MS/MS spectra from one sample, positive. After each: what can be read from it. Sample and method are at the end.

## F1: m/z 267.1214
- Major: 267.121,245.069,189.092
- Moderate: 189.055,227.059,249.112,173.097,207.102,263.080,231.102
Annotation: Formula: undetermined. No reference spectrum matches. Retention 3.0 min.

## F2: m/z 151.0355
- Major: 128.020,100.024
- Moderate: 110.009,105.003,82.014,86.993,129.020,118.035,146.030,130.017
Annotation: Reads as magnesium adduct ion (MgC5H7N2O2+). Estimated probability 0.79. Retention 3.1 min.

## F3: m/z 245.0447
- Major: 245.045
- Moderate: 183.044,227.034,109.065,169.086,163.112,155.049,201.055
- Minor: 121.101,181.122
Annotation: Tentatively Urolithin C, O=c1oc2cc(O)ccc2c2cc(O)c(O)cc12 or a related isomer (C13H8O5, [M+H]+). Retention 3.0 min.
